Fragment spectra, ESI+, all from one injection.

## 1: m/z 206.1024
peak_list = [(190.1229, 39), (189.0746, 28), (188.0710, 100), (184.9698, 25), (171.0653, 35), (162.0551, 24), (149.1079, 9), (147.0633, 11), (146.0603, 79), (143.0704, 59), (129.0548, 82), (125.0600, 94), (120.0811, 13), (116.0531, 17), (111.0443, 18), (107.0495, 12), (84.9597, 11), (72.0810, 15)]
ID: Best ion formula, uncertain: C8H16NO5+. RT = 1.1 min

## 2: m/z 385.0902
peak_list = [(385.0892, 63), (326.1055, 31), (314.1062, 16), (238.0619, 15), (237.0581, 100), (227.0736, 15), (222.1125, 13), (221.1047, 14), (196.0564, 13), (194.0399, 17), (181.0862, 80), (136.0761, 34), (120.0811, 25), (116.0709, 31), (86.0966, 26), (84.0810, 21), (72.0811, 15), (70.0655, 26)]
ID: Low-mass fragments fit 136.0761 C8H10NO+, 120.0811 C8H10N+, 116.0709 C5H10NO2+, 86.0966 C5H12N+, 84.0810 C5H10N+, 72.0811 C4H10N+, 70.0655 C4H8N+. Formula: undetermined. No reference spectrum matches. RT = 2.1 min

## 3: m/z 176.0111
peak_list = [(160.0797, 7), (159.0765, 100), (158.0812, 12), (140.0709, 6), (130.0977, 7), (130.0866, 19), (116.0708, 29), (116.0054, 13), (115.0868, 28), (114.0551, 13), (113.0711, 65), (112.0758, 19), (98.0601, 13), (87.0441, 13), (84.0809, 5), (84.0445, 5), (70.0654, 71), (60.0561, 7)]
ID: Low-mass fragments fit 87.0441 C4H7O2+, 84.0445 C4H6NO+. Formula: undetermined. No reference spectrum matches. RT = 0.3 min

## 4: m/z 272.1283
peak_list = [(272.1280, 100, "C16H18NO3+ precursor"), (248.9006, 6), (237.0760, 5), (215.1925, 4), (194.0636, 6), (192.9109, 7), (179.0699, 7, "C10H11O3+ (C6H7N lost)"), (174.9000, 6), (163.1118, 4, "C11H15O+"), (137.0233, 4, "C7H5O3+"), (136.0762, 7, "C8H10NO+"), (91.8880, 7), (86.0966, 11, "C5H12N+"), (84.9599, 6), (84.0810, 4, "C5H10N+"), (72.0811, 5, "C4H10N+"), (71.0496, 9, "C4H7O+"), (70.0654, 5, "C4H8N+")]
ID: Best ion formula, uncertain: C16H18NO3+. Confidence 0.78. RT = 2.0 min

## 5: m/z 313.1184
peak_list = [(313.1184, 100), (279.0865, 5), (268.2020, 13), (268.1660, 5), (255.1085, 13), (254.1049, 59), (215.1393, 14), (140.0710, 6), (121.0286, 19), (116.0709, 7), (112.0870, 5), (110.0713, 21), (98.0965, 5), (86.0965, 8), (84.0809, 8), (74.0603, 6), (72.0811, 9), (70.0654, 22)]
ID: Low-mass fragments fit 140.0710 C7H10NO2+, 116.0709 C5H10NO2+, 112.0870 C5H10N3+, 110.0713 C5H8N3+, 98.0965 C6H12N+, 86.0965 C5H12N+, 84.0809 C5H10N+, 74.0603 C3H8NO+, 72.0811 C4H10N+, 70.0654 C4H8N+. Formula: undetermined. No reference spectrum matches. RT = 1.1 min

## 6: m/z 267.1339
peak_list = [(267.1339, 100, "C13H19N2O4+ precursor"), (222.1315, 7), (221.1286, 53, "C12H17N2O2+ (CH2O2 lost)"), (210.0531, 7), (209.0451, 12), (208.0604, 6, "C10H10NO4+ (C3H9N lost)"), (203.0708, 7, "C12H11O3+ (CH8N2O lost)"), (182.0583, 8, "C9H10O4+•"), (165.0549, 32, "C9H9O3+"), (164.1844, 7), (137.0600, 7, "C8H9O2+"), (123.0443, 27, "C7H7O2+"), (119.9896, 6), (104.0707, 10, "C4H10NO2+"), (96.0445, 21, "C5H6NO+"), (87.0442, 9, "C4H7O2+"), (86.0602, 60, "C4H8NO+"), (84.0810, 6, "C5H10N+")]
ID: Likely formula C13H18N2O4 ([M+H]+, ion C13H19N2O4+). Class: Carboxylic acids and derivatives. Confidence 0.74. RT = 1.7 min.
Candidates for C13H18N2O4 [M+H]+, with the chance of each: 2-(4-aminobutanoylamino)-3-(4-hydroxyphenyl)propanoic acid, NCCCC(=O)NC(Cc1ccc(O)cc1)C(=O)O (0.48); CC(CC(N)=O)NC(Cc1ccc(O)cc1)C(=O)O (0.09); CNCCC(=O)NC(Cc1ccc(O)cc1)C(=O)O (0.03); something else (0.40)

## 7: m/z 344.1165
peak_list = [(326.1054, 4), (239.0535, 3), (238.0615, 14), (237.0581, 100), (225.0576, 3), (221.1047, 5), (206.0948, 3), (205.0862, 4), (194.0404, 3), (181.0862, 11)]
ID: Formula candidates: C15H22NO6S+ (score 0.54, explains 79%). Top candidate: [M+H]+ of C15H21NO6S. Assuming C15H22NO6S+: peaks explained: 326.1054 C15H20NO5S+, 237.0581 C12H13O3S+, 205.0862 C12H13O3+, 181.0862 C10H13O3+. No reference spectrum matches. RT = 1.3 min

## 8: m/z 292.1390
peak_list = [(275.1502, 100), (257.1395, 36), (256.1180, 23, "C12H18NO5+ (2 H2O lost)"), (215.1181, 12), (210.1128, 75, "C11H16NO3+ (CH6O4 lost)"), (176.0708, 16, "C10H10NO2+"), (150.0914, 16, "C9H12NO+"), (148.0970, 12, "C6H14NO3+"), (127.0979, 13), (126.0552, 37, "C6H8NO2+"), (116.0707, 12, "C5H10NO2+"), (114.0551, 19, "C5H8NO2+"), (110.0715, 15), (96.0444, 16, "C5H6NO+"), (85.0649, 35, "C5H9O+"), (84.0809, 17, "C5H10N+"), (81.0337, 42, "C5H5O+"), (70.0655, 17, "C4H8N+")]
ID: Likely formula C12H21NO7 ([M+H]+, ion C12H22NO7+). Confidence 0.79. RT = 0.7 min

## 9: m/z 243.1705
peak_list = [(243.1702, 25, "C12H23N2O3+ precursor"), (229.1100, 10), (226.1196, 3), (209.0811, 3), (198.1133, 8, "C10H16NO3+ (C2H7N lost)"), (186.8204, 2), (165.0548, 3), (149.0600, 5), (131.0495, 8, "C9H7O+"), (98.0602, 3), (97.9221, 2), (91.8876, 2), (86.0966, 14, "C5H12N+"), (85.0843, 7), (84.0809, 100, "C5H10N+"), (60.0511, 2)]
ID: Best ion formula, uncertain: C12H23N2O3+. Another ion of the same compound would help confirm this. Confidence 0.66. RT = 1.8 min

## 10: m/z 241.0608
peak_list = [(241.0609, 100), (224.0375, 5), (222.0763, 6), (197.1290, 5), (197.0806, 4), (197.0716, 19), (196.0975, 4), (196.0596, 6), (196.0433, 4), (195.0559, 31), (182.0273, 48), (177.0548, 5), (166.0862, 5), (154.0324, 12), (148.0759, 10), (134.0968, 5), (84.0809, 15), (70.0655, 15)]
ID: Precursor loses CO2 to 197.0716, CH2O2 to 195.0559. Low-mass fragments fit 70.0655 C4H8N+. Formula: undetermined. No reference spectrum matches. RT = 1.9 min

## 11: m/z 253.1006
peak_list = [(237.0766, 13), (236.1028, 12), (236.0919, 27), (236.0740, 62, "C12H14NO2S+ (NH3 lost)"), (218.0629, 12, "C12H12NOS+ (H2O + NH3 lost)"), (209.1286, 14, "C11H17N2O2+ (CS lost)"), (208.0975, 12), (207.0655, 15), (195.0659, 48), (194.0638, 100, "C10H12NOS+ (C2H5NO lost)"), (192.1022, 12, "C11H14NO2+ (CH3NS lost)"), (165.0241, 12, "C8H7NOS+•"), (160.0757, 20, "C10H10NO+ (C2H7NOS lost)"), (140.0170, 42, "C6H6NOS+"), (123.0441, 13, "C7H7O2+"), (106.0501, 21), (87.0442, 17, "C4H7O2+"), (84.0809, 14, "C5H10N+")]
ID: Likely formula C12H16N2O2S ([M+H]+, ion C12H17N2O2S+). Confidence 0.77. RT = 1.1 min

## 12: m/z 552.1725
peak_list = [(343.0819, 14, "C18H15O7+"), (326.0741, 12), (325.0706, 100, "C18H13O6+"), (301.0701, 34, "C16H13O6+"), (284.0638, 12), (283.0602, 75, "C16H11O5+"), (255.0654, 21, "C15H11O4+"), (233.0443, 42, "C12H9O5+"), (217.0706, 14, "C9H13O6+"), (193.0713, 45, "C7H13O6+"), (175.0604, 21, "C7H11O5+"), (163.0390, 79, "C9H7O3+"), (157.0495, 15, "C7H9O4+"), (147.0655, 24, "C6H11O4+"), (139.0394, 22, "C7H7O3+"), (137.0236, 50, "C7H5O3+"), (129.0547, 41, "C6H9O3+"), (111.0442, 22, "C6H7O2+")]
ID: Best ion formula, uncertain: C25H30NO13+. Confidence 0.56. RT = 2.1 min

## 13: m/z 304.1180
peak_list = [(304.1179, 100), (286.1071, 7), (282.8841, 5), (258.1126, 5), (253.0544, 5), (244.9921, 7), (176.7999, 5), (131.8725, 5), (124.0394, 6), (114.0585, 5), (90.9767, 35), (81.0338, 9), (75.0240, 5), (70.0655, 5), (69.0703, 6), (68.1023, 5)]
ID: Best ion formula, uncertain: C16H18NO5+. Another ion of the same compound would help confirm this. RT = 1.4 min

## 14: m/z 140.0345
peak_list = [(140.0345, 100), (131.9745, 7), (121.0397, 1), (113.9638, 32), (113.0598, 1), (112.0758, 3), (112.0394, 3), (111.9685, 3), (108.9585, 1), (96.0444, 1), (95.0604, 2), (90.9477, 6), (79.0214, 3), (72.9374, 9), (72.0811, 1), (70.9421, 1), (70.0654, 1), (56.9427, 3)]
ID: Best ion formula, uncertain: C6H6NO3+. RT = 0.4 min

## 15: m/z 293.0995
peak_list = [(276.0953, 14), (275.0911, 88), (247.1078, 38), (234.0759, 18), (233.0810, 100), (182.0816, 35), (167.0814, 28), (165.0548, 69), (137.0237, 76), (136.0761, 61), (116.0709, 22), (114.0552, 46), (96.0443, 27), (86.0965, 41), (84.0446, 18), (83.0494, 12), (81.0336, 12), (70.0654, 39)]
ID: Low-mass fragments fit 167.0814 C8H11N2O2+, 136.0761 C8H10NO+, 116.0709 C5H10NO2+, 114.0552 C5H8NO2+, 96.0443 C5H6NO+, 86.0965 C5H12N+, 84.0446 C4H6NO+, 83.0494 C5H7O+, 81.0336 C5H5O+, 70.0654 C4H8N+. Formula: undetermined. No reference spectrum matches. RT = 1.2 min

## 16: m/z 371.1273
peak_list = [(371.1276, 16, "C16H23N2O6S+ precursor"), (313.0931, 5), (312.0903, 37, "C14H18NO5S+ (C2H5NO lost)"), (300.0902, 17, "C13H18NO5S+ (C3H5NO lost)"), (224.0457, 15), (223.0424, 100, "C11H11O3S+"), (213.0580, 6, "C10H13O3S+"), (211.0429, 13, "C10H11O3S+"), (208.0975, 11, "C11H14NO3+"), (207.0891, 5), (181.0860, 5, "C10H13O3+"), (181.0322, 8, "C9H9O2S+"), (179.0164, 22, "C9H7O2S+"), (167.0705, 63, "C9H11O3+"), (163.0390, 4), (151.0215, 4, "C8H7OS+"), (88.0393, 5, "C3H6NO2+"), (86.0966, 5, "C5H12N+")]
ID: Likely formula C16H22N2O6S ([M+H]+, ion C16H23N2O6S+). Confidence 0.87. RT = 0.8 min

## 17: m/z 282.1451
peak_list = [(282.1458, 27, "C13H20N3O4+ precursor"), (269.1330, 15), (268.1292, 100, "C12H18N3O4+ (CH2 lost)"), (267.0978, 10), (265.1184, 5, "C13H17N2O4+ (NH3 lost)"), (249.0871, 21), (238.0709, 22), (237.1232, 6, "C12H17N2O3+ (CH3NO lost)"), (223.1076, 14, "C11H15N2O3+ (C2H5NO lost)"), (222.1235, 12, "C11H16N3O2+ (C2H4O2 lost)"), (204.1136, 8, "C11H14N3O+ (C2H6O3 lost)"), (203.0820, 6, "C11H11N2O2+ (C2H9NO2 lost)"), (192.0659, 10, "C10H10NO3+ (C3H10N2O lost)"), (177.1024, 13, "C10H13N2O+"), (130.0865, 4, "C6H12NO2+"), (84.0809, 26, "C5H10N+"), (81.0700, 4, "C6H9+"), (81.0336, 5, "C5H5O+")]
ID: Best ion formula, uncertain: C13H20N3O4+. Confidence 0.56. RT = 0.8 min.
Candidates for C13H19N3O4 [M+H]+, with the chance of each: COC(=O)c1ccc(NCCCCC(N)C(=O)O)cn1 (in silico) (0.17); something else (0.83)

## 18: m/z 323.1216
peak_list = [(323.1220, 100, "C13H20N2NaO6+ precursor"), (307.0809, 8), (289.0697, 6), (261.0751, 11), (260.0926, 6), (215.0710, 6), (214.0501, 6, "C12H8NO3+"), (206.0816, 9, "C11H12NO3+"), (163.0389, 10, "C9H7O3+"), (142.0323, 6), (130.0866, 11, "C6H12NO2+"), (120.0811, 6, "C8H10N+"), (111.0442, 8, "C6H7O2+"), (96.0444, 8, "C5H6NO+"), (86.0967, 8, "C5H12N+"), (84.0810, 12, "C5H10N+"), (81.0337, 19, "C5H5O+"), (70.0655, 12, "C4H8N+")]
ID: Best ion formula, uncertain: C13H20N2NaO6+. Another ion of the same compound would help confirm this. Confidence 0.66. RT = 1.0 min

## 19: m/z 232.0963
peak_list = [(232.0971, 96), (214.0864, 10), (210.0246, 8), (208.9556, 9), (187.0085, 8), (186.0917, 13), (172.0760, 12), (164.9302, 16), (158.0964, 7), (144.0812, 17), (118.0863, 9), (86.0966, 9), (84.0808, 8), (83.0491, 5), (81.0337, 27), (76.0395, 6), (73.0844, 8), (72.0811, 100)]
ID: Best ion formula, uncertain: C13H14NO3+. The call may need more than this one scan. RT = 1.2 min

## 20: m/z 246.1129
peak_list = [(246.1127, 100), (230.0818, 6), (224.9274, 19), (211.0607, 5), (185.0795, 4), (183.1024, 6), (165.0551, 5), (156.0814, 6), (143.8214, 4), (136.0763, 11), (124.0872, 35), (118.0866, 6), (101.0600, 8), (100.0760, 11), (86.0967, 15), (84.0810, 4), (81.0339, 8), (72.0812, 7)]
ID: Best ion formula, uncertain: C14H16NO3+. Possibly formed in the source. RT = 2.0 min

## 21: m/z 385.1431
peak_list = [(385.1428, 17, "C17H25N2O6S+ precursor"), (327.1091, 6), (326.1058, 37, "C15H20NO5S+ (C2H5NO lost)"), (314.1058, 13, "C14H20NO5S+ (C3H5NO lost)"), (239.0736, 5, "C12H15O3S+"), (238.0614, 14), (237.0581, 100, "C12H13O3S+"), (227.0737, 16, "C11H15O3S+"), (225.0581, 18, "C11H13O3S+"), (222.1128, 10, "C12H16NO3+"), (221.1048, 9), (196.0558, 9), (195.1020, 7, "C11H15O3+"), (194.0402, 11, "C10H10O2S+•"), (191.0945, 5), (182.0898, 10), (181.0862, 88, "C10H13O3+"), (158.0272, 5, "C6H8NO2S+")]
ID: Likely formula C17H24N2O6S ([M+H]+, ion C17H25N2O6S+). Confidence 0.72. RT = 2.0 min

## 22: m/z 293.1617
peak_list = [(293.1611, 34, "C14H21N4O3+ precursor"), (276.1350, 3), (259.0815, 3), (167.0816, 12, "C8H11N2O2+"), (120.0810, 4), (116.0707, 3), (114.0552, 3), (113.0904, 3), (112.0871, 63, "C5H10N3+"), (102.0550, 2), (96.0444, 4), (84.0808, 3), (81.0337, 6, "C5H5O+"), (72.0810, 3), (71.0687, 6), (70.0654, 100, "C4H8N+")]
ID: Best ion formula, uncertain: C14H21N4O3+. Confidence 0.58. RT = 1.0 min

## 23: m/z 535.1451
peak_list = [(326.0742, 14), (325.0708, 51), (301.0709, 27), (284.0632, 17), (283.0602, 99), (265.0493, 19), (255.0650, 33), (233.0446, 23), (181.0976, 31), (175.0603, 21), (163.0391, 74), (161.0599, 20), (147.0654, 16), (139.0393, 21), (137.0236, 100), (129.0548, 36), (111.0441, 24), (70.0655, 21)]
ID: Low-mass fragments fit 147.0654 C6H11O4+, 139.0393 C7H7O3+, 129.0548 C6H9O3+, 111.0441 C6H7O2+, 70.0655 C4H8N+. Formula: undetermined. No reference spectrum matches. RT = 2.1 min

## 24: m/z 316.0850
peak_list = [(316.0854, 3, "C13H18NO6S+ precursor"), (298.0745, 5, "C13H16NO5S+ (H2O lost)"), (286.0741, 3), (259.0839, 6), (214.1075, 4, "C10H16NO4+"), (211.0226, 3), (210.0304, 12), (209.0269, 100, "C10H9O3S+"), (197.0272, 7, "C9H9O3S+"), (194.0037, 5), (193.0740, 4), (177.0546, 3), (165.0006, 13, "C8H5O2S+"), (153.0547, 6, "C8H9O3+"), (132.0117, 2), (86.0965, 3), (84.0809, 5, "C5H10N+"), (70.0654, 3)]
ID: Best ion formula, uncertain: C13H18NO6S+. Confidence 0.83. RT = 0.4 min

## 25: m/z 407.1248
peak_list = [(407.1250, 58, "C17H24N2NaO6S+ precursor"), (390.0983, 7, "C17H21NNaO6S+ (NH3 lost)"), (362.1048, 7, "C16H21NNaO5S+ (CH3NO lost)"), (329.1472, 8, "C16H22N2NaO4+ (CH2O2S lost)"), (318.0780, 8, "C14H17NNaO4S+ (C3H7NO2 lost)"), (289.1246, 12), (288.1208, 100, "C14H19NNaO4+"), (237.0586, 9, "C12H13O3S+"), (221.7540, 4), (207.9302, 4), (120.0810, 5, "C8H10N+"), (116.0711, 4), (91.8889, 6), (86.0966, 9, "C5H12N+"), (84.0809, 9, "C5H10N+"), (81.0338, 7, "C5H5O+"), (72.0812, 5, "C4H10N+"), (70.0656, 8, "C4H8N+")]
ID: Best ion formula, uncertain: C17H24N2NaO6S+. Another ion of the same compound would help confirm this. Confidence 0.71. RT = 2.0 min

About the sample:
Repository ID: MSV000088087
